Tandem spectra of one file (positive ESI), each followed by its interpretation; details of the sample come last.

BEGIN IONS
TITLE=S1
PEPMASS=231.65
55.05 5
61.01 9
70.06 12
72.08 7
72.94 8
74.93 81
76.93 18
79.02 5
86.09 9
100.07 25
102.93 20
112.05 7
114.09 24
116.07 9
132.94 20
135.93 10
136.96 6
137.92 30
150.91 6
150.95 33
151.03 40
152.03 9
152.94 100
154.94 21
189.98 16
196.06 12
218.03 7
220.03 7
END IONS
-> Reads as inorganic or metal-containing ion. Estimated probability 0.80. It comes off at 1607 s.

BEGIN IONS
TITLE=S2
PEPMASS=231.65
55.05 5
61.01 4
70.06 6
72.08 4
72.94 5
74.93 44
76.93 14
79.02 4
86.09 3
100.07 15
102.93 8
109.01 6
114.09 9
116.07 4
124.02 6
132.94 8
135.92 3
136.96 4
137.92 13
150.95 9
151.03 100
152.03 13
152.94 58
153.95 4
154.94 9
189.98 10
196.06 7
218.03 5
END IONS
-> Reads as inorganic or metal-containing ion. A better scan would help confirm this. Estimated probability 0.78. It comes off at 1608 s.

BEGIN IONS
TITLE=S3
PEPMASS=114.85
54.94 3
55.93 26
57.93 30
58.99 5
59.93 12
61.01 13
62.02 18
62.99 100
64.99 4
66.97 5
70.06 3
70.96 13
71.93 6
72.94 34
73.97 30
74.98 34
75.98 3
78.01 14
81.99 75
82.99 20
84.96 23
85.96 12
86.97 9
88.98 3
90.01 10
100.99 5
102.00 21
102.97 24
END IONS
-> Reads as inorganic or metal-containing ion. Estimated probability 0.80. It comes off at 1609 s.

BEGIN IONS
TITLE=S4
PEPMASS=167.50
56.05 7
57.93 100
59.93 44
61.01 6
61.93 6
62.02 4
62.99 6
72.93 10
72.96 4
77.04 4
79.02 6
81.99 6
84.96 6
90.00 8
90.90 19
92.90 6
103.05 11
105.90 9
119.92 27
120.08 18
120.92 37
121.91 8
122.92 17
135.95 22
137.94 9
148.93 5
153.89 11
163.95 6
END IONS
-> Reads as inorganic or metal-containing ion. Estimated probability 0.80. It comes off at 1609 s.

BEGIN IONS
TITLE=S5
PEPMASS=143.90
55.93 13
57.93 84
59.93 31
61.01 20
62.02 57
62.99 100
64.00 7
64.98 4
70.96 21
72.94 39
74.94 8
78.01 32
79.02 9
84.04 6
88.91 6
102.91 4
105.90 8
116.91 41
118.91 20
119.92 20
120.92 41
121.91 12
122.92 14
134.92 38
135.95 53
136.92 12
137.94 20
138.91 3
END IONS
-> Reads as inorganic or metal-containing ion. Estimated probability 0.80. It comes off at 1610 s.

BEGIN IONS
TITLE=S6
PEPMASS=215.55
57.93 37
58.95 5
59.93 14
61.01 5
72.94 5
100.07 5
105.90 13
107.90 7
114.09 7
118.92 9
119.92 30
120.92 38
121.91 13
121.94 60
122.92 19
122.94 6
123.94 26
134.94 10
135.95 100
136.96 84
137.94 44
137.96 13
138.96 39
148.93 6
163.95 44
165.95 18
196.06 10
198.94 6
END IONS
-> Reads as inorganic or metal-containing ion. Estimated probability 0.80. It comes off at 1608 s.

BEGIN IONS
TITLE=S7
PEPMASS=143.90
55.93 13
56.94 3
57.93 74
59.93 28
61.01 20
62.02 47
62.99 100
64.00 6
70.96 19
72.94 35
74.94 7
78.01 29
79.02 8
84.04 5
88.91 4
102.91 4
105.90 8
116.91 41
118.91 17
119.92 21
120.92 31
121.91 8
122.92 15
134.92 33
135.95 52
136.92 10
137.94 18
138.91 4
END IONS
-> Reads as inorganic or metal-containing ion. Estimated probability 0.80. It comes off at 1609 s.

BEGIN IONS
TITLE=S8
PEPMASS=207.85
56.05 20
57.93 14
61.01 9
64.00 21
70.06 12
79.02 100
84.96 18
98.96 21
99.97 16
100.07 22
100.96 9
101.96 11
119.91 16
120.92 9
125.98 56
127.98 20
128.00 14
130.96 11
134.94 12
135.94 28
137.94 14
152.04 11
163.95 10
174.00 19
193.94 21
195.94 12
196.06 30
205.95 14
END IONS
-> Reads as inorganic or metal-containing ion. Estimated probability 0.80. It comes off at 1611 s.

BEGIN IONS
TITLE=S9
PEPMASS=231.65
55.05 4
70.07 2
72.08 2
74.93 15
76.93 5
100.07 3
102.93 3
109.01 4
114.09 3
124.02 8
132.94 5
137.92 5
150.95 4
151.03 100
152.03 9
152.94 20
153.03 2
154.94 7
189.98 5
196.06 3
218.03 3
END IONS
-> Reads as inorganic or metal-containing ion. A better scan would help confirm this. Estimated probability 0.78. It comes off at 1609 s.

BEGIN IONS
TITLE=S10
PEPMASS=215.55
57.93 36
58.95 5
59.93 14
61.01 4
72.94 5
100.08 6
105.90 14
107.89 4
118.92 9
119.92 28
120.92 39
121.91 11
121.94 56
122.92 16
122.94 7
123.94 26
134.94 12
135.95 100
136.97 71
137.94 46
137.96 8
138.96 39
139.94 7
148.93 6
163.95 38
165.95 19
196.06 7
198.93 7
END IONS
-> Reads as inorganic or metal-containing ion. Estimated probability 0.80. It comes off at 1609 s.

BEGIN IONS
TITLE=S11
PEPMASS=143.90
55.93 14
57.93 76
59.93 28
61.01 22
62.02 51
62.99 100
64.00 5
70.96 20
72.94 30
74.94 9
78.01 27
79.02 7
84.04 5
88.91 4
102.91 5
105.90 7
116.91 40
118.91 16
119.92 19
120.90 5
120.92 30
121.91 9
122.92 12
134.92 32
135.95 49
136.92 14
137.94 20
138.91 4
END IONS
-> Reads as inorganic or metal-containing ion. Estimated probability 0.80. It comes off at 1608 s.

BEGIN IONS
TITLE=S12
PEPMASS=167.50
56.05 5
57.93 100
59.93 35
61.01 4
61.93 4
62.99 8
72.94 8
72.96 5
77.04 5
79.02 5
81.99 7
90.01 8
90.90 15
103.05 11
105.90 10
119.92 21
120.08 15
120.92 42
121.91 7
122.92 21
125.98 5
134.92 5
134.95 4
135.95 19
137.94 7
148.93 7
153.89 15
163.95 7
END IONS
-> Reads as inorganic or metal-containing ion. Estimated probability 0.80. It comes off at 1608 s.

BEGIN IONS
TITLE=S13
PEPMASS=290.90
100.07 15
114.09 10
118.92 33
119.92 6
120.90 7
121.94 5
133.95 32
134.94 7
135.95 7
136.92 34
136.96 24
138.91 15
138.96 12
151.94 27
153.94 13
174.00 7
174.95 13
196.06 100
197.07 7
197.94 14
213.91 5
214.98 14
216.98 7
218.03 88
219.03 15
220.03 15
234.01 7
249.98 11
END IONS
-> Reads as inorganic or metal-containing ion. Estimated probability 0.80. It comes off at 1607 s.

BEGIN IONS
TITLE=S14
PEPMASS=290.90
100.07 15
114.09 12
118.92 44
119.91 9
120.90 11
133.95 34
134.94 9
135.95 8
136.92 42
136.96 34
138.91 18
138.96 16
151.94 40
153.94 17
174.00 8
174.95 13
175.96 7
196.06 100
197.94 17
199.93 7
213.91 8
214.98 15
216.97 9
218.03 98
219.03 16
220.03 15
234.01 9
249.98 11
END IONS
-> Reads as inorganic or metal-containing ion. Estimated probability 0.80. It comes off at 1608 s.

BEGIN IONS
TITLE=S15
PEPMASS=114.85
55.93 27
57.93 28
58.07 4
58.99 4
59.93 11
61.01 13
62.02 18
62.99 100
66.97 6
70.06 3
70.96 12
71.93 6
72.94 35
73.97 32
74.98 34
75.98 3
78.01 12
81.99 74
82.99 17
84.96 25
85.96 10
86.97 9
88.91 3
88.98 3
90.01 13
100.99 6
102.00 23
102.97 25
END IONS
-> Reads as inorganic or metal-containing ion. Estimated probability 0.80. It comes off at 1608 s.

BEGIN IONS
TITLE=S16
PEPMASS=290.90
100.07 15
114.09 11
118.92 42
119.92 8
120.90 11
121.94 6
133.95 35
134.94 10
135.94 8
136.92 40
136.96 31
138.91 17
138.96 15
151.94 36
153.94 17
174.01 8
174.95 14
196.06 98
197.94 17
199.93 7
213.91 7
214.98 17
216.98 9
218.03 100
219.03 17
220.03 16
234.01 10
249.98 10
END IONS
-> Reads as inorganic or metal-containing ion. Estimated probability 0.80. It comes off at 1610 s.

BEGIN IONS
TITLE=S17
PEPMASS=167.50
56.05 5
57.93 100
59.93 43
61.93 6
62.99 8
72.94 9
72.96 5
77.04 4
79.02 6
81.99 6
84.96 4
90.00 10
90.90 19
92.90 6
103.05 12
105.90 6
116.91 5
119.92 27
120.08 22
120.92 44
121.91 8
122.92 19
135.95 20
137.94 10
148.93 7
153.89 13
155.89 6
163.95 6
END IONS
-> Reads as inorganic or metal-containing ion. Estimated probability 0.80. It comes off at 1610 s.

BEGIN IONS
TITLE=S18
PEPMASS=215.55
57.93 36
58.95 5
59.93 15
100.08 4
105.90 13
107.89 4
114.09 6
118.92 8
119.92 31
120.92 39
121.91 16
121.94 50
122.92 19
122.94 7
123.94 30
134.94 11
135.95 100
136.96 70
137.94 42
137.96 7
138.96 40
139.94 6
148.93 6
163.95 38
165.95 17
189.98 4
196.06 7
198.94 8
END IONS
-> Reads as inorganic or metal-containing ion. Estimated probability 0.80. It comes off at 1607 s.

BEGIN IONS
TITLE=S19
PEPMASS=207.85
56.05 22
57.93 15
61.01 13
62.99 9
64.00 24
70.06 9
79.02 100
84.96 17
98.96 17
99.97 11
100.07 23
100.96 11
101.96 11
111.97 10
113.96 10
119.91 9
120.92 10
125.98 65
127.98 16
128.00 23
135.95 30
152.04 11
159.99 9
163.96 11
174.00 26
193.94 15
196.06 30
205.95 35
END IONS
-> Reads as inorganic or metal-containing ion. Estimated probability 0.80. It comes off at 1609 s.

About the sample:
Organism or sample type: Brachypodium distachyon
MS platform: TripleTOF 6600
Preparation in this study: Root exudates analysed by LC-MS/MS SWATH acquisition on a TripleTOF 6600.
Material: root exudate
Method: LC-MS/MS SWATH, TripleTOF 6600
Data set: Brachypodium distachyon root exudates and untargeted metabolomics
Keywords: Untargeted metabolomics
Accession: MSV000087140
